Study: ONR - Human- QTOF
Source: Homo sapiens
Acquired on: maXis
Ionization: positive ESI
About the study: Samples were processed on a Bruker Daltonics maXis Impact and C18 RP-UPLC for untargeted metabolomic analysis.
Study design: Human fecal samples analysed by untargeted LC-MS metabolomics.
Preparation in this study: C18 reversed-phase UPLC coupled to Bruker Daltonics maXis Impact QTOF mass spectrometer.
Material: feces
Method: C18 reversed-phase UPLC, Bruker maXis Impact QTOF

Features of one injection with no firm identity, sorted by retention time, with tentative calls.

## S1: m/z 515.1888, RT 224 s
[203.058,50]
[369.131,57] = C19H22NaO6+
[515.188,999] = C25H32NaO10+ precursor
-> Likely formula C25H32O10 ([M+Na]+, ion C25H32NaO10+). This scan alone may not settle the call.
Ranked candidates for C25H32O10 [M+Na]+: COc1cc(C(=O)OCC2OC(OC(C)CCc3ccccc3)C(O)C(O)C2O)cc(OC)c1O (in silico) 14% | something else 86%

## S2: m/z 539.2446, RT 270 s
[197.045,62] = C9H9O5+
[477.245,325] = C24H38NaO8+
[478.251,111]
[536.313,67]
[537.267,121]
[537.309,174]
[539.245,999] = C25H40NaO11+ precursor
-> Likely formula C25H40O11 ([M+Na]+, ion C25H40NaO11+). This scan alone may not settle the call.
Ranked candidates for C25H40O11 [M+Na]+: CC1=CC(=O)CC(C)(C)C1CCC(C)OC1OC(CO)C(O)C(OC(=O)CC(C)(O)CC(=O)O)C1O 7% | CC1=CC(=O)CC(C)(C)C1CCC(C)OC1OC(COC(=O)CC(C)(O)CC(=O)O)C(O)C(O)C1O (in silico) 3% | something else 90%

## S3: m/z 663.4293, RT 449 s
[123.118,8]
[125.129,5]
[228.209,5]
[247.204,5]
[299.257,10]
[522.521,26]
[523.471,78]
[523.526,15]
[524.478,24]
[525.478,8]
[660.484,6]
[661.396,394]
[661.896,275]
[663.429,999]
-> Ion formula C32H64NaO12+; adduct and structure open. Another ion of the same compound would help confirm this.

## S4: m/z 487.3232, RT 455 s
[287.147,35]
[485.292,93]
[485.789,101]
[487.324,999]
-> Best ion formula, uncertain: C24H48NaO8+. Another ion of the same compound would help confirm this.

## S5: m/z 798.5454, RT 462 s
[184.072,130] = C5H15NO4P+
[308.298,20]
[326.303,83] = C20H40NO2+
[327.310,21]
[521.518,63]
[536.502,240] = C34H66NO3+
[537.509,139]
[538.520,999] = C34H68NO3+
[539.467,22]
[539.525,346]
[540.526,67]
[541.535,21]
[762.466,24]
[795.545,597]
[796.547,367]
-> Tentatively the lipid PI-Cer 34:0;O3 (C40H80NO12P, [M+H]+). This scan alone may not settle the call.

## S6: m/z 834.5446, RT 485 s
[133.088,61]
[146.982,48] = C2H5NaO4P+
[184.073,691]
[185.076,46]
[283.020,669]
[284.024,72]
[348.291,94] = C22H38NO2+
[349.303,42]
[552.542,98]
[553.528,49] = C37H70NaO+
[572.511,82]
[573.509,59] = C34H69O6+
[574.517,961]
[575.516,251]
[576.518,122]
[590.514,43]
[653.548,40] = C36H78O7P+
[832.531,294]
[834.547,999] = C41H82NNaO12P+ precursor
-> Likely the lipid PI-Cer 35:0;O3 (C41H82NO12P, [M+Na]+). Another ion of the same compound would help confirm this.

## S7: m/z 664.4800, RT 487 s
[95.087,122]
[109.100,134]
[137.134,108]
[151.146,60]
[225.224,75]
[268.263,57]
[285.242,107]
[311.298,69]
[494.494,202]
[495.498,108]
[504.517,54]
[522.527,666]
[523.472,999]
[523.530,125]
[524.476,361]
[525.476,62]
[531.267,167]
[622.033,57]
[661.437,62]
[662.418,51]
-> Low-mass fragments fit 137.134 C10H17+, 95.087 C7H11+.

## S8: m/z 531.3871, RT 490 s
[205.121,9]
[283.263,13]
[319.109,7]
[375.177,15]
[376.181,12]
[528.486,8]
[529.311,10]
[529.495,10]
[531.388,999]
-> Ion formula C27H56NaO8+; adduct and structure open. Another ion of the same compound would help confirm this.

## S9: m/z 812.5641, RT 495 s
[146.982,38]
[184.074,140] = C5H15NO4P+
[185.078,13]
[208.001,12]
[266.283,15]
[308.296,19]
[326.306,82] = C20H40NO2+
[327.308,14]
[340.320,14]
[534.525,45] = C35H68NO2+
[535.523,14]
[550.517,136] = C35H68NO3+
[551.525,54]
[552.536,999] = C35H70NO3+
[553.538,421]
[554.542,80]
[555.545,13]
[605.552,17]
[627.529,21]
[628.539,11]
[751.522,19]
[752.534,11]
[809.520,10]
[810.527,23]
[810.599,42]
-> Likely formula C41H82NO12P ([M+H]+, ion C41H83NO12P+).

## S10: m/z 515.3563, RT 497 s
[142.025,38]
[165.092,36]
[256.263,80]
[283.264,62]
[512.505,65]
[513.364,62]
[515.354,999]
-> Ion formula C26H52NaO8+; adduct and structure open. Another ion of the same compound would help confirm this.

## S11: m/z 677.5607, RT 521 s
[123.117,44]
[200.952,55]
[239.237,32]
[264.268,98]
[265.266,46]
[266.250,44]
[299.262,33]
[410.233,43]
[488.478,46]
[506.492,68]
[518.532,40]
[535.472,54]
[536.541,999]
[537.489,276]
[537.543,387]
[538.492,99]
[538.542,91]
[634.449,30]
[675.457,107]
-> Reads as inorganic or metal-containing ion.

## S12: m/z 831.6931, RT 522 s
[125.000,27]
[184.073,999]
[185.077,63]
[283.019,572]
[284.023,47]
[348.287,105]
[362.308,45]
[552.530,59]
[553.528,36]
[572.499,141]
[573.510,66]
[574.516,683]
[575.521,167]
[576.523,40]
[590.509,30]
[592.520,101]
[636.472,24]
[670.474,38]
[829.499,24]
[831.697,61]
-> Tentatively the lipid SM 42:1;O3 (C47H95N2O7P, [M+H]+).

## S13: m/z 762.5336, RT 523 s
[126.023,40]
[148.001,24]
[161.132,34]
[184.074,999] = C5H15NO4P+
[185.075,83]
[186.076,25]
[203.144,19]
[208.063,58]
[215.180,24]
[229.161,22]
[231.172,19]
[283.263,23]
[321.260,47] = C24H33+
[328.154,24]
[330.167,22]
[339.277,59]
[341.277,32]
[356.191,35]
[464.283,255]
[465.286,117]
[466.299,120]
[467.311,19]
[486.264,29]
[487.266,30]
[504.276,20]
[759.466,31]
[760.580,35]
[760.620,45]
-> Best ion formula, uncertain: C40H77NO10P+.

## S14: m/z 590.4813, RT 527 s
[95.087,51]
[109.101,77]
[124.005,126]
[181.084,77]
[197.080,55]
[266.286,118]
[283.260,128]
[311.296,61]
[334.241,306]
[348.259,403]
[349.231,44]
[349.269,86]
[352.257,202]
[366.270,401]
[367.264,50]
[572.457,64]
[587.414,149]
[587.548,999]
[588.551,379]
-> Best ion formula, uncertain: C33H68NO5S+. Much of the strong signal is not assigned to this ion.

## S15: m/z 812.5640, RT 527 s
[86.098,20]
[146.982,80]
[184.073,425] = C5H15NO4P+
[185.076,18]
[266.285,12]
[284.295,13]
[308.298,24]
[326.305,60] = C20H40NO2+
[327.309,27]
[340.325,15]
[534.526,41] = C35H68NO2+
[535.532,18]
[550.518,133] = C35H68NO3+
[551.525,62]
[552.535,999] = C35H70NO3+
[553.538,403]
[554.543,80]
[605.548,37]
[627.535,63]
[628.533,22]
[629.544,11]
[751.526,49]
[752.529,25]
[808.553,31]
[809.550,39]
[810.592,76]
-> Likely formula C41H82NO12P ([M+H]+, ion C41H83NO12P+).
